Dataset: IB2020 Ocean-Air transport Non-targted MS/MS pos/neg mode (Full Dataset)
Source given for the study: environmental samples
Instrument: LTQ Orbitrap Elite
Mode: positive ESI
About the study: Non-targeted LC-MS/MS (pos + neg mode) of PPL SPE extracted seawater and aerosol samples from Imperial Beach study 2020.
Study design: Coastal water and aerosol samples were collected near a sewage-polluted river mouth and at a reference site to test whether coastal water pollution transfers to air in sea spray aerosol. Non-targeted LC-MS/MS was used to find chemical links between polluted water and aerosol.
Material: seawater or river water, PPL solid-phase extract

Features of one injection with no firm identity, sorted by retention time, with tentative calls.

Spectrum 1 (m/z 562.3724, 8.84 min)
86.0959 3
104.1062 100 C5H14NO+
132.1010 33 C6H14NO2+
178.1064 9 C7H16NO4+
562.3708 82 C32H52NO7+ (precursor)
What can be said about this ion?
Tentatively LDGCC 22:6, CCC=CCC=CCC=CCC=CCC=CCC=CCCC(=O)OCC(O)COC(OCC[N+](C)(C)C)C(=O)[O-] or a related isomer (C32H51NO7, [M+H]+).
Possible structures for C32H51NO7 [M+H]+ (probability): 0.66 LDGCC 22:6, CCC=CCC=CCC=CCC=CCC=CCC=CCCC(=O)OCC(O)COC(OCC[N+](C)(C)C)C(=O)[O-]; 0.03 CCC=CCC=CCC=CCC=CCC=CCC=CCCC(=O)OC(CO)COC(OCC[N+](C)(C)C)C(=O)[O-] (in silico); 0.31 other

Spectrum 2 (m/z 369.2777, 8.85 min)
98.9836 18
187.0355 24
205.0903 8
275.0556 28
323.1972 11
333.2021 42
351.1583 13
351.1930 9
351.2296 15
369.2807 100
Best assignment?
No confident match or formula.

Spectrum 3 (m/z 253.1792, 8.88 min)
127.0742 4
141.0536 17 C7H9O3+
155.0691 8 C8H11O3+ loss of C7H14
179.1054 8 C11H15O2+ loss of C4H10O
179.1419 100 C12H19O+ loss of C3H6O2
197.1160 71 C11H17O3+ loss of C4H8
221.1158 5
225.1463 19 C13H21O3+ loss of C2H4
235.1273 4
253.1777 10 C15H25O3+ (precursor)
Identity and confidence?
Likely formula C15H24O3 ([M+H]+, ion C15H25O3+).

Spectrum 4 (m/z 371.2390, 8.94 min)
87.0434 1 C4H7O2+
89.0590 25 C4H9O2+
107.0695 1 C4H11O3+
133.0852 20 C6H13O3+
177.1115 4 C8H17O4+
227.1244 3 C10H20NaO4+
268.2628 1
291.1574 6
353.2091 1
371.2390 100 C18H36NaO6+ (precursor)
What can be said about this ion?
Best ion formula, uncertain: C18H36NaO6+.
Possible structures for C18H36O6 [M+Na]+ (probability): 0.17 Lauryl glucoside, CCCCCCCCCCCCOC1OC(CO)C(O)C(O)C1O; 0.83 other

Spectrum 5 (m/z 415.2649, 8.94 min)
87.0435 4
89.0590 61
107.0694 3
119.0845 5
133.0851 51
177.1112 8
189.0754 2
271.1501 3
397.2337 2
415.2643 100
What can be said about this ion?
Formula candidates: C20H40NaO7+ (score 0.27, explains 70%). Low-mass fragments fit 133.0851 C6H13O3+, 119.0845 C9H11+, 107.0694 C4H11O3+, 89.0590 C4H9O2+, 87.0435 C4H7O2+. Possible markers: 133.0851 (polyethylene glycol unit), 89.0590 (polyethylene glycol unit).

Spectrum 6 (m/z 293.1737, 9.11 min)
151.1107 20 C10H15O+
165.1264 45 C11H17O+
181.0485 22 C9H9O4+
209.1160 40 C12H17O3+ loss of C5H8O
237.1107 100 C13H17O4+ loss of C4H8
251.1894 46
265.1780 19 C16H25O3+ loss of CO
275.1627 24 C17H23O3+ loss of H2O
275.1990 46
293.1735 38 C17H25O4+ (precursor)
Identity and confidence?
Likely formula C17H24O4 ([M+H]+, ion C17H25O4+).

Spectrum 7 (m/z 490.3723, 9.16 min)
86.0958 2
104.1063 76 C5H14NO+
105.1094 4
132.1012 22 C6H14NO2+
490.3715 100 C26H52NO7+ (precursor)
Best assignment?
[M+H]+ of C26H51NO7; probably LDGCC 16:0, CCCCCCCCCCCCCCCC(=O)OCC(O)COC(OCC[N+](C)(C)C)C(=O)[O-] or a near isomer.
Possible structures for C26H51NO7 [M+H]+ (probability): 0.84 LDGCC 16:0, CCCCCCCCCCCCCCCC(=O)OCC(O)COC(OCC[N+](C)(C)C)C(=O)[O-]; 0.16 other

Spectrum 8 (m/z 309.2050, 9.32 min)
115.0382 32 C5H7O3+
175.1107 33 C12H15O+
179.1057 26 C11H15O2+
193.1213 100 C12H17O2+
221.1160 67 C13H17O3+ loss of C5H12O
249.1836 73 C16H25O2+ loss of C2H4O2
253.1420 29 C14H21O4+ loss of C4H8
277.1783 82 C17H25O3+ loss of CH4O
281.2095 31 C17H29O3+ loss of CO
309.2044 42 C18H29O4+ (precursor)
Identity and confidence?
Likely formula C18H28O4 ([M+H]+, ion C18H29O4+).

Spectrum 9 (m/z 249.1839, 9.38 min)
137.0591 1
193.1215 39 C12H17O2+ (piece *c1cc(C(C)=O)cc(C(C)(C)C)c1O)
194.1247 3
249.1838 100 C16H25O2+ (precursor)
Best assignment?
Likely 3',5'-Bis(tert-butyl)-4'-hydroxyacetophenone, CC(=O)c1cc(C(C)(C)C)c(O)c(C(C)(C)C)c1 (C16H24O2, [M+H]+).
Possible structures for C16H24O2 [M+H]+ (probability): 0.86 3',5'-Bis(tert-butyl)-4'-hydroxyacetophenone, CC(=O)c1cc(C(C)(C)C)c(O)c(C(C)(C)C)c1; 0.04 1-(3,5-dibutyl-4-hydroxyphenyl)ethanone, CCCCc1cc(C(C)=O)cc(CCCC)c1O; 0.10 other

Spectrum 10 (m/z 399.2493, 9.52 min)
57.0693 16 C4H9+
71.0849 32 C5H11+
85.1005 28 C6H13+
89.0589 87 C4H9O2+
124.9990 70 C2H6O4P+
133.0850 86 C6H13O3+
169.0250 40 C4H10O5P+
187.0355 21 C4H12O6P+
231.0614 100 C6H16O7P+
399.2525 14 C18H40O7P+ (precursor)
Best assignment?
Tentatively 2-[2-(2-dodecoxyethoxy)ethoxy]ethyl dihydrogen phosphate, CCCCCCCCCCCCOCCOCCOCCOP(=O)(O)O or a related isomer (C18H39O7P, [M+H]+). Class: Organic phosphoric acids and derivatives.
Possible structures for C18H39O7P [M+H]+ (probability): 0.39 2-[2-(2-dodecoxyethoxy)ethoxy]ethyl dihydrogen phosphate, CCCCCCCCCCCCOCCOCCOCCOP(=O)(O)O; 0.61 other

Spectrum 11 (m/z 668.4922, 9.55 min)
83.0854 6 C6H11+
89.0589 79 C4H9O2+
97.1008 8 C7H13+
133.0850 100 C6H13O3+
175.1483 6
177.1107 27 C8H17O4+
245.2242 14 C18H29+
263.2353 10 C18H31O+
307.2620 7 C20H35O2+
371.2251 11 C16H35O9+
Identity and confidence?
Likely formula C34H66O11 ([M+NH4]+, ion C34H70NO11+).

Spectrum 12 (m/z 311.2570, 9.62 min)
95.0848 29 C7H11+
109.1003 30 C8H13+
113.0952 25 C7H13O+
125.0953 28 C8H13O+
135.1160 34 C10H15+
209.1160 41
237.1106 63
243.2092 25 C18H27+ loss of CH8O3
261.2197 55 C18H29O+ loss of CH6O2
279.2300 100 C18H31O2+ loss of CH4O
Best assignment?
A weak lead: FA 18:2;O methyl ester, C19H34O3, [M+H]+.

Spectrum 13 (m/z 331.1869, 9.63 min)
109.1005 2 C8H13+
151.1108 3 C10H15O+
170.0847 7
246.1213 11 C13H19NaO3+•
271.1678 2 C18H23O2+ loss of H5NaO2
275.1236 38 C14H20NaO4+ loss of C4H8
285.1837 2
313.1794 3
313.2149 3
331.1862 100 C18H28NaO4+ (precursor)
Best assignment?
Best ion formula, uncertain: C18H28NaO4+.

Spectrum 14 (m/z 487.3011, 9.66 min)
57.0693 12 C4H9+
71.0849 20 C5H11+
85.1004 20 C6H13+
89.0589 54 C4H9O2+
124.9989 100 C2H6O4P+
133.0850 47 C6H13O3+
169.0250 72 C4H10O5P+
213.0508 15 C6H14O6P+
257.0771 11 C8H18O7P+
319.1133 23 C10H24O9P+
Which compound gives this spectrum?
Tentatively CCCCCCCCCCCCOCCOCCOCCOCCOCCOP(=O)(O)O or a related isomer (C22H47O9P, [M+H]+). Class: Organic phosphoric acids and derivatives.
Possible structures for C22H47O9P [M+H]+ (probability): 0.66 CCCCCCCCCCCCOCCOCCOCCOCCOCCOP(=O)(O)O; 0.34 other

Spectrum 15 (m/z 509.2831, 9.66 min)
227.1993 9 C14H27O2+
241.2146 5 C15H29O2+
323.0846 18 C10H21NaO8P+
367.2796 7 C20H40NaO4+
385.2889 2
411.3051 2
429.3160 57 C22H46NaO6+ loss of HPO3
491.2708 4 C22H45NaO8P+ loss of H2O
509.2816 100 C22H47NaO9P+ (precursor)
Which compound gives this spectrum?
Tentatively CCCCCCCCCCCCOCCOCCOCCOCCOCCOP(=O)(O)O or a related isomer (C22H47O9P, [M+Na]+).
Possible structures for C22H47O9P [M+Na]+ (probability): 0.61 CCCCCCCCCCCCOCCOCCOCCOCCOCCOP(=O)(O)O; 0.39 other

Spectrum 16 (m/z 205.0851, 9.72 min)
135.0794 11 C9H11O+ loss of C3H2O2
145.1003 16
149.1314 14
159.1154 18
163.0744 10 C10H11O2+ loss of C2H2O
163.1102 13
177.0895 12 C11H13O2+ loss of CO
177.1266 12
187.1103 19
205.0844 100 C12H13O3+ (precursor)
Which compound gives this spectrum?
The ion is C12H13O3+.

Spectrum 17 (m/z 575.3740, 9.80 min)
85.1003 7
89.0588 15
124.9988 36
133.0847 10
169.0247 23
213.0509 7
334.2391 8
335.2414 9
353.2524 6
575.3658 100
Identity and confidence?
Low-mass fragments fit 133.0847 C6H13O3+, 89.0588 C4H9O2+, 85.1003 C6H13+. Possible markers: 133.0847 (polyethylene glycol unit), 89.0588 (polyethylene glycol unit).

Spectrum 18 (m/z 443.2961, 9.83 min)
89.0574 10
121.1002 10 C9H13+
124.9988 11
133.0845 5 C6H13O3+
169.0247 7
181.1209 100 C11H17O2+
285.1460 9
331.1520 6
341.2084 13
443.3005 39
What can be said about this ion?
Best ion formula, uncertain: C22H44NaO7+. This scan alone may not settle the call.
Possible structures for C22H44O7 [M+Na]+ (probability): 0.33 3,6,9,12,15-Pentaoxaheptacosanoicacid, CCCCCCCCCCCCOCCOCCOCCOCCOCC(=O)O; 0.67 other

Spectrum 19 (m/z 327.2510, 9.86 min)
89.0589 100
95.0151 12
107.0695 5 C4H11O3+
133.0850 91
177.1109 14
185.0952 5
239.1474 4
283.1734 4
295.2252 6
327.2495 53 C17H36NaO4+ (precursor)
Best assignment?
Best ion formula, uncertain: C17H36NaO4+.

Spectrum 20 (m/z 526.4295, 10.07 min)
57.0693 15 C4H9+
71.0848 23 C5H11+
85.1003 18 C6H13+
89.0589 79
111.1163 6 C8H15+
133.0850 100
177.1111 27
239.1478 6 C10H23O6+
283.1744 5
327.1994 15 C14H31O8+
Annotation?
Tentatively CCCCCCCCCCCCCOCCOCCOCCOCCOCCOCCOCCO or a related isomer (C27H56O8, [M+NH4]+).
Possible structures for C27H56O8 [M+NH4]+ (probability): 0.68 CCCCCCCCCCCCCOCCOCCOCCOCCOCCOCCOCCO; 0.04 CC(C)CCCCCCCCCCOCCOCCOCCOCCOCCOCCOCCO; 0.28 other

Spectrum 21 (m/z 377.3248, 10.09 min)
57.0693 29 C4H9+
71.0849 62 C5H11+
85.1004 60 C6H13+
89.0589 100
107.0694 10 C4H11O3+
111.1159 5 C8H15+
133.0850 80
151.0954 14 C6H15O4+
177.1110 12
195.1215 58 C8H19O5+
Which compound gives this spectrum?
Tentatively 2-[2-[2-(2-tridecoxyethoxy)ethoxy]ethoxy]ethanol, CCCCCCCCCCCCCOCCOCCOCCOCCO or a related isomer (C21H44O5, [M+H]+).
Possible structures for C21H44O5 [M+H]+ (probability): 0.58 2-[2-[2-(2-tridecoxyethoxy)ethoxy]ethoxy]ethanol, CCCCCCCCCCCCCOCCOCCOCCOCCO; 0.42 other

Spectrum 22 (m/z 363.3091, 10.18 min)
57.0693 10 C4H9+
71.0848 18 C5H11+
85.1004 18 C6H13+
89.0589 100
107.0694 10 C4H11O3+
130.0852 3
133.0849 56
151.0954 11 C6H15O4+
177.1110 8
195.1213 21 C8H19O5+
Best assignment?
Tentatively 3,6,9,12-Tetraoxatetracosan-1-ol, CCCCCCCCCCCCOCCOCCOCCOCCO or a related isomer (C20H42O5, [M+H]+). Class: Organooxygen compounds.
Possible structures for C20H42O5 [M+H]+ (probability): 0.66 3,6,9,12-Tetraoxatetracosan-1-ol, CCCCCCCCCCCCOCCOCCOCCOCCO; 0.34 other

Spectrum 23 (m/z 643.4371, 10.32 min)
57.0697 3
71.0851 4 C5H11+
85.1007 5 C6H13+
89.0589 15 C4H9O2+
133.0850 14 C6H13O3+
177.1120 3
255.2301 91 C16H31O2+
256.2336 80
347.1638 3
643.4382 100 C33H64NaO10+ (precursor)
Which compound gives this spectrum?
Likely formula C33H64O10 ([M+Na]+, ion C33H64NaO10+). Another ion of the same compound would help confirm this.

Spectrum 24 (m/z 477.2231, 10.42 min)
69.0690 3 C5H9+
111.1159 15 C8H15+
171.0043 3
191.1057 3 C12H15O2+
211.0930 3 C9H16NaO4+
279.0608 66 C15H12NaO4+
365.1674 14
389.1699 17 C23H26NaO4+ loss of C4H8O2
421.2391 3
477.2209 100 C27H34NaO6+ (precursor)
Best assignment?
Tentatively CC(C)C(=O)OCC(C)(C)C(OC(=O)c1ccccc1C(=O)OCc1ccccc1)C(C)C or a related isomer (C27H34O6, [M+Na]+).
Possible structures for C27H34O6 [M+Na]+ (probability): 0.53 CC(C)C(=O)OCC(C)(C)C(OC(=O)c1ccccc1C(=O)OCc1ccccc1)C(C)C; 0.08 CCCC(=O)OCC(C)(C)C(OC(=O)c1ccccc1C(=O)OCc1ccccc1)C(C)C; 0.03 CC(C)C(=O)OC(C(C)C)C(C)(C)COC(=O)c1ccccc1C(=O)OCc1ccccc1 (in silico); 0.36 other

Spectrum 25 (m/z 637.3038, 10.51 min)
147.1168 9 C11H15+
184.0724 13 C9H12O4+•
237.1118 7
239.0462 8
337.0218 26 C11H15O8P2+
393.0834 41 C15H23O8P2+
463.3004 5
469.1127 11 C21H27O8P2+
525.1754 66 C25H35O8P2+
581.2379 100 C29H43O8P2+ loss of C4H8
Annotation?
Tentatively CC(C)(C)c1ccc(OP2(=O)OCC3(CO2)COP(=O)(Oc2ccc(C(C)(C)C)cc2C(C)(C)C)OC3)c(C(C)(C)C)c1 (C33H50O8P2, [M+H]+).
Possible structures for C33H50O8P2 [M+H]+ (probability): 0.63 CC(C)(C)c1ccc(OP2(=O)OCC3(CO2)COP(=O)(Oc2ccc(C(C)(C)C)cc2C(C)(C)C)OC3)c(C(C)(C)C)c1; 0.37 other

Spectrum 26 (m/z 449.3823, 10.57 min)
57.0693 48 C4H9+
69.0691 14 C5H9+
71.0849 92 C5H11+
85.1004 100 C6H13+
89.0589 46
97.1003 19 C7H13+
99.1159 13 C7H15+
103.0744 18 C5H11O2+
111.1159 33 C8H15+
133.0850 24
Annotation?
Best ion formula, uncertain: C25H53O6+.
Possible structures for C25H52O6 [M+H]+ (probability): 0.10 CCCCCCCCCCCCCOCC(C)OCC(C)OCCOCCOCCO; 0.06 CCCCCCCCCCCCOCC(C)OCC(C)OCC(C)OCCOCCO; 0.84 other

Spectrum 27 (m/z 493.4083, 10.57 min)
57.0694 46 C4H9+
69.0693 16 C5H9+
71.0849 100 C5H11+
85.1005 98 C6H13+
89.0590 67
97.1003 20 C7H13+
103.0747 18 C5H11O2+
111.1161 33 C8H15+
133.0851 41
413.3215 27
What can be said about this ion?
Best ion formula, uncertain: C27H57O7+.
Possible structures for C27H56O7 [M+H]+ (probability): 0.30 CCCCCCCCCCCCOCC(C)OCC(C)OCC(C)OCCOCCOCCO; 0.05 CCCCCCCCCCCCCOCC(C)OCC(C)OCCOCCOCCOCCO; 0.65 other

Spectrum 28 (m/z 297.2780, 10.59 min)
83.0848 29 C6H11+
95.0848 29 C7H11+
97.1004 37 C7H13+
111.1161 25 C8H15+
121.1004 28 C9H13+
135.1160 41 C10H15+
149.1316 42 C11H17+
163.1472 30 C12H19+
247.2408 100 C18H31+ loss of CH6O2
265.2512 61 C18H33O+ loss of CH4O
Identity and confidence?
Likely formula C19H36O2 ([M+H]+, ion C19H37O2+). Class: Fatty Acyls.

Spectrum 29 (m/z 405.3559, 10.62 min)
57.0694 49 C4H9+
69.0693 16 C5H9+
71.0849 100 C5H11+
85.1005 96 C6H13+
89.0590 43
97.1004 18 C7H13+
103.0745 17 C5H11O2+
111.1160 31 C8H15+
125.1316 12 C9H17+
147.1006 12 C7H15O3+
What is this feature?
Best ion formula, uncertain: C23H49O5+.
Possible structures for C23H48O5 [M+H]+ (probability): 0.43 CCCCCCCCCCCCCOCC(C)OCC(C)OCCOCCO; 0.57 other

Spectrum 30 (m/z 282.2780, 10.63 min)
83.0847 12 C6H11+
97.1003 18 C7H13+
111.1159 13 C8H15+
114.0904 13 C6H12NO+
128.1060 10 C7H14NO+
135.1158 13 C10H15+
149.1314 13 C11H17+
247.2404 40 C18H31+ loss of H2O + NH3
265.2507 33 C18H33O+ loss of NH3
282.2771 100 C18H36NO+ (precursor)
What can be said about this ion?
A weak lead: FA 18:1 amide, C18H35NO, [M+H]+.
